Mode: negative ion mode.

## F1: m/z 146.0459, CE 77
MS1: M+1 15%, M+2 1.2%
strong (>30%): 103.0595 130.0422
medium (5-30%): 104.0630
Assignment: Ion formula probably C5H8NO4-. May be an in-source fragment. Some main peaks are unassigned, so the spectrum may be mixed. Observed at 7.1 min.

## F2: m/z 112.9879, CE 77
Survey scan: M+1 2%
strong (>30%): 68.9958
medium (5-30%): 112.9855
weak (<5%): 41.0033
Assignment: Likely formula C4H2O4 ([M-H]-, ion C4HO4-). Observed at 4.2 min.

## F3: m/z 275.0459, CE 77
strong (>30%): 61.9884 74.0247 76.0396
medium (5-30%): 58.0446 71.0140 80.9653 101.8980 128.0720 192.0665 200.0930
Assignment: Small ions: 128.0720 C6H10NO2-, 74.0247 C2H4NO2-, 71.0140 C3H3O2-. The spectrum may be mixed. Observed at 3.8 min.

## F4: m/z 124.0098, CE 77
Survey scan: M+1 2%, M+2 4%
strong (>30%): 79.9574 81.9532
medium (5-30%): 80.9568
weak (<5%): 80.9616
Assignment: Reads as inorganic or metal-containing ion. Confidence 0.65. Observed at 5.6 min.

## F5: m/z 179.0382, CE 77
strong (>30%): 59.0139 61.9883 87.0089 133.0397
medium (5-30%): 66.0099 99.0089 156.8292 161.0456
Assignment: Small ions: 87.0089 C3H3O3-, 59.0139 C2H3O2-. The spectrum may be mixed. Observed at 4.3 min.

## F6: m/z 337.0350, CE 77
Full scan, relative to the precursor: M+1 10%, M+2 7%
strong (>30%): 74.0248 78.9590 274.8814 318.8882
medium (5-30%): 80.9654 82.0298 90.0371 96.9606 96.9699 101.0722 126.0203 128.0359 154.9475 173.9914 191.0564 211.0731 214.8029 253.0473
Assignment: Small ions: 101.0722 C4H9N2O-, 82.0298 C4H4NO-, 74.0248 C2H4NO2-. Observed at 7.7 min.

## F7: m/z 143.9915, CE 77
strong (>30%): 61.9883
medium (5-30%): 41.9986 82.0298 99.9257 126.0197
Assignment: Unassigned. Observed at 5.5 min.

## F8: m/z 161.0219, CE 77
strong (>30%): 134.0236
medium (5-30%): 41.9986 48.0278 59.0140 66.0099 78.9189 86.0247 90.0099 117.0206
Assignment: Small ions: 86.0247 C3H4NO2-, 59.0140 C2H3O2-. The spectrum may be mixed. Observed at 4.2 min.

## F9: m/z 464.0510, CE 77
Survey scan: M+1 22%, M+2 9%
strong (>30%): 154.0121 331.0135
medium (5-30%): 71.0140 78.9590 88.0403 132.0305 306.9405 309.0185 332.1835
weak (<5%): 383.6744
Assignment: Small ions: 88.0403 C3H6NO2-, 71.0140 C3H3O2-. Observed at 7.3 min.

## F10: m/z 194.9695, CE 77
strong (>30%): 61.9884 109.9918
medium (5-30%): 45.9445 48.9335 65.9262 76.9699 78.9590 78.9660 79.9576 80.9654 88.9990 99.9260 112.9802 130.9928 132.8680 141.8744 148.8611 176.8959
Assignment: Reads as inorganic or metal-containing ion. Confidence 0.65. Observed at 4.5 min.

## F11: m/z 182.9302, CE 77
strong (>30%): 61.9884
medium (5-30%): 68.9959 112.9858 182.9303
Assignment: Reads as inorganic or metal-containing ion. Confidence 0.80. The spectrum may be mixed. Observed at 4.5 min.

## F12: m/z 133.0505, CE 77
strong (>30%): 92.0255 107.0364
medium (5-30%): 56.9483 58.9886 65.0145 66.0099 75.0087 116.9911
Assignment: Small ions: 107.0364 C4H3N4-, 92.0255 C4H2N3-, 75.0087 C2H3O3-. Observed at 6.3 min.

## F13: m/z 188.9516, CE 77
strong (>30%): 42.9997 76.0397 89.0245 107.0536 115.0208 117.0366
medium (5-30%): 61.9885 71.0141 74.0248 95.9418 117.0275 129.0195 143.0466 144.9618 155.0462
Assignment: The ion is C7H3Cl2O2-. Some main peaks are unassigned, so the spectrum may be mixed. The spectrum may be mixed. Observed at 4.6 min.

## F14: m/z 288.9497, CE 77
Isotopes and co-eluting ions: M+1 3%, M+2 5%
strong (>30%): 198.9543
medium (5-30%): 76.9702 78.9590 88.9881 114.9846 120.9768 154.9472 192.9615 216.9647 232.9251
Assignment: Reads as inorganic or metal-containing ion. Confidence 0.80. Observed at 7.8 min.

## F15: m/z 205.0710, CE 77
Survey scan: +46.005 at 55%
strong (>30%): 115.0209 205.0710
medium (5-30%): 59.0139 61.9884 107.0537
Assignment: Precursor loses C6H10O4 to 59.0139. Small ions: 59.0139 C2H3O2-. Observed at 4.6 min.

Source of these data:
Species: Mus musculus
Mass spectrometer: Thermo orbitrap exploris 240
Treatment: 13C-labelled BCAA (Leu, Ile, Val) tracer
Material: differentiated brown adipocytes
Time: 6 h
Genotype: MBC knockout
Sample: Cell
Title: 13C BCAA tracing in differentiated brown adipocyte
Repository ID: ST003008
